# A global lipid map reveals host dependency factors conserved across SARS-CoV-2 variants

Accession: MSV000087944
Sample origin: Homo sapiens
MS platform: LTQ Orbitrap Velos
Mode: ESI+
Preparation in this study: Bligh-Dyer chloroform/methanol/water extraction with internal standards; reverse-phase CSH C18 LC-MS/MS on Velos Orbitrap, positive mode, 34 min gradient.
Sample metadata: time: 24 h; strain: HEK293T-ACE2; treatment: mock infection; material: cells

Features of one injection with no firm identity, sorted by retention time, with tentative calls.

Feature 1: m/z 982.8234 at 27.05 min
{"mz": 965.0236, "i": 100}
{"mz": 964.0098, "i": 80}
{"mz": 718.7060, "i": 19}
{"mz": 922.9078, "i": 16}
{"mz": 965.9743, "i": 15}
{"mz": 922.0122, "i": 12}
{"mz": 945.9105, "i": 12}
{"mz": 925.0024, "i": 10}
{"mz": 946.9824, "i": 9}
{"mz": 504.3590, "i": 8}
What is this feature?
Ion formula probably C58H113NO8P+. Another ion of the same compound would help confirm this.

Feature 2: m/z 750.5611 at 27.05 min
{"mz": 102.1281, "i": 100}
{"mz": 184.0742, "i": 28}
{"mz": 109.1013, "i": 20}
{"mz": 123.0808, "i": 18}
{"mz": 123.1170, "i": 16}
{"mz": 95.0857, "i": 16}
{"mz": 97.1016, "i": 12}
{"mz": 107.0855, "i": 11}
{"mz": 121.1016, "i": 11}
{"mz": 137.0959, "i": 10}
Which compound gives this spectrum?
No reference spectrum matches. No confident formula. Fragments with one fitting formula: 123.1170 C9H15+, 121.1016 C9H13+, 109.1013 C8H13+, 107.0855 C8H11+, 102.1281 C6H16N+, 97.1016 C7H13+, 95.0857 C7H11+.

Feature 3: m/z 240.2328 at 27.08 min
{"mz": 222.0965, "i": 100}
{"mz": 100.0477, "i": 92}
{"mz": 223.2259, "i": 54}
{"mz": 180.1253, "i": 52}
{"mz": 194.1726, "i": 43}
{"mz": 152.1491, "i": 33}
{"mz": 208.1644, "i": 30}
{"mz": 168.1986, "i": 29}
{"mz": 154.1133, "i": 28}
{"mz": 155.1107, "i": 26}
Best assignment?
Ion formula probably C15H30NO+. Much of the strong signal is not assigned to this ion.

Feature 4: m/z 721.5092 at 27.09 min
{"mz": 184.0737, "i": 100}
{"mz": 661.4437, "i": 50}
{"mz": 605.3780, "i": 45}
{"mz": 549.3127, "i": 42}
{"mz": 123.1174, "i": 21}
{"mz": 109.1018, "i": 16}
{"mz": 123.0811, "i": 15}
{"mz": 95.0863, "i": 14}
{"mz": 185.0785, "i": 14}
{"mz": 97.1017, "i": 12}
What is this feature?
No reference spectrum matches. No confident formula. Fragments with one fitting formula: 123.1174 C9H15+, 123.0811 C8H11O+, 109.1018 C8H13+, 97.1017 C7H13+, 95.0863 C7H11+.

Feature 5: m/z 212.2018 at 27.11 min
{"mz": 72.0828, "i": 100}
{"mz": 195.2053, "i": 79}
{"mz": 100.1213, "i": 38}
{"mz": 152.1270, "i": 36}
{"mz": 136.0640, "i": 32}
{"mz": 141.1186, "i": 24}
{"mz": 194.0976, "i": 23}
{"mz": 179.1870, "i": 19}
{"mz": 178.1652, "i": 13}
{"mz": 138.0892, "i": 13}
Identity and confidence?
Ion formula probably C13H26NO+. This scan alone may not settle the call. Much of the strong signal is not assigned to this ion.

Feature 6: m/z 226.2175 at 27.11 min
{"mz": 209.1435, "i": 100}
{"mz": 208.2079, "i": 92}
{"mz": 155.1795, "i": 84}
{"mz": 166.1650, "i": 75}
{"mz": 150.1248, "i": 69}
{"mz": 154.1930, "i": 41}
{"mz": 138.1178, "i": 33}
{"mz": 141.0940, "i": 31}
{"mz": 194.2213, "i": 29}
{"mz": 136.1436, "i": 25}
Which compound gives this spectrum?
Ion formula probably C14H28NO+. Much of the strong signal is not assigned to this ion.

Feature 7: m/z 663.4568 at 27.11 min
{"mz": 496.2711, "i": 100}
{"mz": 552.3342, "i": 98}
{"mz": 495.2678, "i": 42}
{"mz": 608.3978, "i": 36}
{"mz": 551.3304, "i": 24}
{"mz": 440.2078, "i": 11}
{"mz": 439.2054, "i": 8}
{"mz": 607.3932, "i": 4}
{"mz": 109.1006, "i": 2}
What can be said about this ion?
[M+H]+ of C42H63O4P, probably Tris(2,4-di-tert-butylphenyl)phosphate, CC(C)(C)c1ccc(OP(=O)(Oc2ccc(C(C)(C)C)cc2C(C)(C)C)Oc2ccc(C(C)(C)C)cc2C(C)(C)C)c(C(C)(C)C)c1.

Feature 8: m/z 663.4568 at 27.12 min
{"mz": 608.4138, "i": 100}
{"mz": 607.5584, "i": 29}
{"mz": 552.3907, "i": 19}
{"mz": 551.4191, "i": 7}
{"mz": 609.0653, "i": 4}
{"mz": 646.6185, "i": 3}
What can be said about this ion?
[M+H]+ of C42H63O4P, probably Tris(2,4-di-tert-butylphenyl)phosphate, CC(C)(C)c1ccc(OP(=O)(Oc2ccc(C(C)(C)C)cc2C(C)(C)C)Oc2ccc(C(C)(C)C)cc2C(C)(C)C)c(C(C)(C)C)c1. Likely class: Organic phosphoric acids and derivatives. This scan alone may not settle the call. (p = 0.77).
Chance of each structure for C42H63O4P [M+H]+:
Tris(2,4-di-tert-butylphenyl)phosphate, CC(C)(C)c1ccc(OP(=O)(Oc2ccc(C(C)(C)C)cc2C(C)(C)C)Oc2ccc(C(C)(C)C)cc2C(C)(C)C)c(C(C)(C)C)c1 0.77
not listed 0.23

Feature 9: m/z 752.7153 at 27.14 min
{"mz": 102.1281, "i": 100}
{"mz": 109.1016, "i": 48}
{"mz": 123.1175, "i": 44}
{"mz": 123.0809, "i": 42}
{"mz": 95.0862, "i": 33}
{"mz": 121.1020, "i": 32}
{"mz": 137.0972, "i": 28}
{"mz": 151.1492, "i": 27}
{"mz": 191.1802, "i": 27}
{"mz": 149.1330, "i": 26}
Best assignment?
Ion formula probably C47H94NO5+. This scan alone may not settle the call. (p = 0.73)

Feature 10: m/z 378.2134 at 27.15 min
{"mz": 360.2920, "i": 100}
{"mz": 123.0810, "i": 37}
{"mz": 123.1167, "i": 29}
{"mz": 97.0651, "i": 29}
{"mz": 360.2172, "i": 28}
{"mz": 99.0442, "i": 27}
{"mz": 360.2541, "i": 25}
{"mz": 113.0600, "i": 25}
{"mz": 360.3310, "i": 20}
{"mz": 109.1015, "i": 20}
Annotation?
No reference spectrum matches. No confident formula. Fragments with one fitting formula: 123.1167 C9H15+, 123.0810 C8H11O+, 109.1015 C8H13+.

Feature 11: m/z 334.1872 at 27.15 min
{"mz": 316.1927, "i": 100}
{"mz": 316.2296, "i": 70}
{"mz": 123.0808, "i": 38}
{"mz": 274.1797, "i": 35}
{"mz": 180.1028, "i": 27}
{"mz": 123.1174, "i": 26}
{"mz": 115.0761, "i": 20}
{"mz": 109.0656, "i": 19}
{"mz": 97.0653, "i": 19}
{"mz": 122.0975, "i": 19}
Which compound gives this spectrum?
Ion formula probably C15H28NO7+. This spectrum alone may not be enough to confirm it. (p = 0.75)

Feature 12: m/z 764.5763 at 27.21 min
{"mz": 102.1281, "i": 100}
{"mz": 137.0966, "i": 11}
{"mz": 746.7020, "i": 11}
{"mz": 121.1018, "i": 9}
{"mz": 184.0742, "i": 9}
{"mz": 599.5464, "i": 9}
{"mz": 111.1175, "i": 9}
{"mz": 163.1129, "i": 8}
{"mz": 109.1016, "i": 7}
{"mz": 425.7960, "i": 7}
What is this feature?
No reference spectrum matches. No confident formula. Fragments with one fitting formula: 163.1129 C11H15O+, 137.0966 C9H13O+, 121.1018 C9H13+, 111.1175 C8H15+, 109.1016 C8H13+, 102.1281 C6H16N+.

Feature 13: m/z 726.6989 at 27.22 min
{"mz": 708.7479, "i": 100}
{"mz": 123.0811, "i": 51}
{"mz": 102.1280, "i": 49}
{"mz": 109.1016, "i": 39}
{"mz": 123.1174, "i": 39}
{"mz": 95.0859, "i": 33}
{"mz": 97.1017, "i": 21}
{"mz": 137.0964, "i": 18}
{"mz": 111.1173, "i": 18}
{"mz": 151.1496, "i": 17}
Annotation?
Composition C45H92NO5+; not identified further. This scan alone may not settle the call. (p = 0.92)

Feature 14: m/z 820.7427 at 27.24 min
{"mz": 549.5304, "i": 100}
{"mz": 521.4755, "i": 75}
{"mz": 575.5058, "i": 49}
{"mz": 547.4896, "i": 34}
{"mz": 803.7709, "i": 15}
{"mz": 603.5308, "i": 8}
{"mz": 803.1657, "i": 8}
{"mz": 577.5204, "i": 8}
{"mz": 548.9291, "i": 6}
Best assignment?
Ion formula probably C51H98NO6+.

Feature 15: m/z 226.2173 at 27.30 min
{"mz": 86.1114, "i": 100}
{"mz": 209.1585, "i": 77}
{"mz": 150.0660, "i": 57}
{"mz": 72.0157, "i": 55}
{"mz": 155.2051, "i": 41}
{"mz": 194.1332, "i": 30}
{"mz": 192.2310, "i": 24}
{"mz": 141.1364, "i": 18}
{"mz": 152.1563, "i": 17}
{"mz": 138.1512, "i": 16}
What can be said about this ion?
Ion formula probably C14H28NO+. This scan alone may not settle the call. Much of the strong signal is not assigned to this ion.

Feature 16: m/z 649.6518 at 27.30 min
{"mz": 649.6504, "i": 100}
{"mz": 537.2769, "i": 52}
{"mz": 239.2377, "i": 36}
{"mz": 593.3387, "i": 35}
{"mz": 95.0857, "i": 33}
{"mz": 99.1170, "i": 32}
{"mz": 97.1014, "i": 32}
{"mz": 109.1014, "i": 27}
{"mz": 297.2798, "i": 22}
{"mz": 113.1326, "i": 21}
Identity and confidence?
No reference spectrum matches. No confident formula. Fragments with one fitting formula: 113.1326 C8H17+, 109.1014 C8H13+, 99.1170 C7H15+, 97.1014 C7H13+, 95.0857 C7H11+.

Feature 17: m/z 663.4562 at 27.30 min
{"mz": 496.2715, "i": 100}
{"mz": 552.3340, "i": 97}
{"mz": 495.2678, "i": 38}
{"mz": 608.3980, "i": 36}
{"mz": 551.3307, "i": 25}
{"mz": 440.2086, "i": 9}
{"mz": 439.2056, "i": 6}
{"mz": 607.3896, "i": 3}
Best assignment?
[M+H]+ of C42H63O4P, probably Tris(2,4-di-tert-butylphenyl)phosphate, CC(C)(C)c1ccc(OP(=O)(Oc2ccc(C(C)(C)C)cc2C(C)(C)C)Oc2ccc(C(C)(C)C)cc2C(C)(C)C)c(C(C)(C)C)c1.

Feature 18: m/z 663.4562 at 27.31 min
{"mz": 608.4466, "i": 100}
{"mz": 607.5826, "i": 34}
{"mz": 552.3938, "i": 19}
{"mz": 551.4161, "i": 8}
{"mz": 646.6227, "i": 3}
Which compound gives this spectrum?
Composition C42H64O4P+; not identified further. This scan alone may not settle the call. Much of the strong signal is not assigned to this ion.

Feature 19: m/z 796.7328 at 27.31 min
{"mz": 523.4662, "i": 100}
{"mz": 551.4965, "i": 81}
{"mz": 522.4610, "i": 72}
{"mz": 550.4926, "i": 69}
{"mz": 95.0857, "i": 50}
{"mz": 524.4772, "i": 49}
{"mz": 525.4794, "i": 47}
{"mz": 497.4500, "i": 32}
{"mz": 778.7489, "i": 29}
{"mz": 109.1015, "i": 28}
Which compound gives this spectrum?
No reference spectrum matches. No confident formula. Fragments with one fitting formula: 109.1015 C8H13+, 95.0857 C7H11+.

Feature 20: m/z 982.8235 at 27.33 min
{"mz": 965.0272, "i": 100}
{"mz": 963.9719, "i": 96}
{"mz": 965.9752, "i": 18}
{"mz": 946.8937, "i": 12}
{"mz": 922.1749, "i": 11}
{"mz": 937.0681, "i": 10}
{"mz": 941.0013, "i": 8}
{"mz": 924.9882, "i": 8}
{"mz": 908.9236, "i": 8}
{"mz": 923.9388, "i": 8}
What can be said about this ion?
Ion formula probably C58H113NO8P+. Another ion of the same compound would help confirm this. Much of the strong signal is not assigned to this ion.

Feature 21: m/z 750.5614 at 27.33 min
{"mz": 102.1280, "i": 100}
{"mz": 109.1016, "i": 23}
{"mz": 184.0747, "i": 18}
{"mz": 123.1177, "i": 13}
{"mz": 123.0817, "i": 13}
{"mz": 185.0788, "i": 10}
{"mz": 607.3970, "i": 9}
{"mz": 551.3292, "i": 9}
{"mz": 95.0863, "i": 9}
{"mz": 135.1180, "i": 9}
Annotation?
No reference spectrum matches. No confident formula. Fragments with one fitting formula: 135.1180 C10H15+, 123.1177 C9H15+, 123.0817 C8H11O+, 109.1016 C8H13+, 102.1280 C6H16N+, 95.0863 C7H11+.

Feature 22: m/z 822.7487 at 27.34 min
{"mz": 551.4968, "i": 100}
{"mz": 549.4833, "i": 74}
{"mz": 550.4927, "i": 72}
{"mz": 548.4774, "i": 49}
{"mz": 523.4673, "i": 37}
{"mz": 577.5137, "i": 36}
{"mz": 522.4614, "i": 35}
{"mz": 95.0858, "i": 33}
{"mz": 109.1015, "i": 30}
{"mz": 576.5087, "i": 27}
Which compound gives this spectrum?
Ion formula probably C51H98NO6+. The selected precursor is its M+2 isotope peak.

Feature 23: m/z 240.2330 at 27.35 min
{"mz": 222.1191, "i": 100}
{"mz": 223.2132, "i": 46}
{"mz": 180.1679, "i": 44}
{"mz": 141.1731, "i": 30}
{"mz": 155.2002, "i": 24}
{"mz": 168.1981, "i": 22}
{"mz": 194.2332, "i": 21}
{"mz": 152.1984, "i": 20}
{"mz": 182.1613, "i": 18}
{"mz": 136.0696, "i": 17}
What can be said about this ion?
Ion formula probably C15H30NO+. Much of the strong signal is not assigned to this ion.

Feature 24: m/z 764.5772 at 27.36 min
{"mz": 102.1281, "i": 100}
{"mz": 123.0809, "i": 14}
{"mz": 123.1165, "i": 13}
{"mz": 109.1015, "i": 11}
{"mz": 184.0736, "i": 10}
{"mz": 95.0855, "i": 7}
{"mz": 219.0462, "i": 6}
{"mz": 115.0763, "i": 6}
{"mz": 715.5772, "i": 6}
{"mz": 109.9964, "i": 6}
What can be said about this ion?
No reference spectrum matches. No confident formula. Fragments with one fitting formula: 123.1165 C9H15+, 123.0809 C8H11O+, 115.0763 C6H11O2+, 109.1015 C8H13+, 102.1281 C6H16N+, 95.0855 C7H11+.

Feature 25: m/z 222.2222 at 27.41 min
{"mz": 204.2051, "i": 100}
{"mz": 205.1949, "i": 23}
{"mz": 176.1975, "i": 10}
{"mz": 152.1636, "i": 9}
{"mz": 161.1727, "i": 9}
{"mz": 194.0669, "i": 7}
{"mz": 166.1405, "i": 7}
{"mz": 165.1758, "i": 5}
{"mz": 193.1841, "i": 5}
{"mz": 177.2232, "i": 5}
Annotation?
Ion formula probably C15H28N+. Much of the strong signal is not assigned to this ion.

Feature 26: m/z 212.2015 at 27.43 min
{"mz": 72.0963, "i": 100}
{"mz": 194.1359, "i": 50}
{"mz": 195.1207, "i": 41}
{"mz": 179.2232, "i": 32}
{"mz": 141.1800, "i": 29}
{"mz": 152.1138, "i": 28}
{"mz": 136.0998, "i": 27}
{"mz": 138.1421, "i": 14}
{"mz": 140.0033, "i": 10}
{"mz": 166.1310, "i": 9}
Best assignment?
Ion formula probably C13H26NO+. Much of the strong signal is not assigned to this ion.

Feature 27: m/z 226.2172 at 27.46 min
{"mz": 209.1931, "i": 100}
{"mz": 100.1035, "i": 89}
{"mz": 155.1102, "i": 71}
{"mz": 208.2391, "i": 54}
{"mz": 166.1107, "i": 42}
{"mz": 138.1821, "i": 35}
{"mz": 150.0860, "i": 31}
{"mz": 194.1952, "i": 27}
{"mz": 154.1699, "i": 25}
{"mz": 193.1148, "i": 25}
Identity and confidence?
Ion formula probably C14H28NO+. Much of the strong signal is not assigned to this ion.

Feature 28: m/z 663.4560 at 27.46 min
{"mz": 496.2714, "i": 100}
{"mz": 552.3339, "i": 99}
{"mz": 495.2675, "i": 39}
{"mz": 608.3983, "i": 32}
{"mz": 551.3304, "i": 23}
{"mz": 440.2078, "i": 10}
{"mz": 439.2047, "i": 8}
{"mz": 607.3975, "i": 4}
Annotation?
[M+H]+ of C42H63O4P, probably Tris(2,4-di-tert-butylphenyl)phosphate, CC(C)(C)c1ccc(OP(=O)(Oc2ccc(C(C)(C)C)cc2C(C)(C)C)Oc2ccc(C(C)(C)C)cc2C(C)(C)C)c(C(C)(C)C)c1.

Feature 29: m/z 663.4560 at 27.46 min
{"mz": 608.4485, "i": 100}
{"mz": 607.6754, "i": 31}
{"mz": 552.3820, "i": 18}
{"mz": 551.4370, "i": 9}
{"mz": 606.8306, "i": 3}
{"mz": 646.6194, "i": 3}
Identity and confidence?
Composition C42H64O4P+; not identified further. This scan alone may not settle the call. Much of the strong signal is not assigned to this ion.

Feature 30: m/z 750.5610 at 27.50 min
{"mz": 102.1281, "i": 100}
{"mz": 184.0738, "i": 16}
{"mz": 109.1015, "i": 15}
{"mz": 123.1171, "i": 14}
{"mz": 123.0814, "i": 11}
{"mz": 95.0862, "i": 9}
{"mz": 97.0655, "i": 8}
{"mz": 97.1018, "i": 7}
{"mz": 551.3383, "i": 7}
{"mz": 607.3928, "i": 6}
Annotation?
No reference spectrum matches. No confident formula. Fragments with one fitting formula: 123.1171 C9H15+, 123.0814 C8H11O+, 109.1015 C8H13+, 102.1281 C6H16N+, 97.1018 C7H13+, 97.0655 C6H9O+, 95.0862 C7H11+.

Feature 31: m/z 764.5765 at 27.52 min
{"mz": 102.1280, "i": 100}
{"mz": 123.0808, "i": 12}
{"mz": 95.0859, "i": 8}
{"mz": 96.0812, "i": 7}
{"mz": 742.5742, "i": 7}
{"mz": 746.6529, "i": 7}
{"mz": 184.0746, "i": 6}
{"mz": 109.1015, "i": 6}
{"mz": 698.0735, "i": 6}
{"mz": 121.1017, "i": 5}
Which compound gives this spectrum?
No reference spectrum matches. No confident formula. Fragments with one fitting formula: 123.0808 C8H11O+, 109.1015 C8H13+, 102.1280 C6H16N+, 96.0812 C6H10N+, 95.0859 C7H11+.

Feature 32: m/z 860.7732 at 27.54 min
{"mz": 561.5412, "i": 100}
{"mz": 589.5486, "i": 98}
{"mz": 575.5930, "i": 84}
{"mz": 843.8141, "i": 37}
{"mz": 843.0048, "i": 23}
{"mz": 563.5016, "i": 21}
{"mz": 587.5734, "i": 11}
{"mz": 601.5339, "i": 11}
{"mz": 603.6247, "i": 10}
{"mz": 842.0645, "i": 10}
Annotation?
Ion formula probably C54H102NO6+.

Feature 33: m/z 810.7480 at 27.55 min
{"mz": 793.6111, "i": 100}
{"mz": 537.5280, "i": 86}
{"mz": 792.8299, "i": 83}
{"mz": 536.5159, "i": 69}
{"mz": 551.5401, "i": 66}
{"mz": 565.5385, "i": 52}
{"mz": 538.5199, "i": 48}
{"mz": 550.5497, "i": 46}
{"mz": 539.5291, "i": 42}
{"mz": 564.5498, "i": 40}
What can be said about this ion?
Ion formula probably C50H98NO6+. The selected precursor is its M+2 isotope peak.

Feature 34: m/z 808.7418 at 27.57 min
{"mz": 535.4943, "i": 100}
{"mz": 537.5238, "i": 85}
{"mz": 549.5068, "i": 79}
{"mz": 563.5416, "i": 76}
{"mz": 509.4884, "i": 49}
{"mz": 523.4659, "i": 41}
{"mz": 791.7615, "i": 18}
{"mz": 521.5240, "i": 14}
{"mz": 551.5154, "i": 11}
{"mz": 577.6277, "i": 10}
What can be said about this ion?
Composition C50H98NO6+; not identified further.
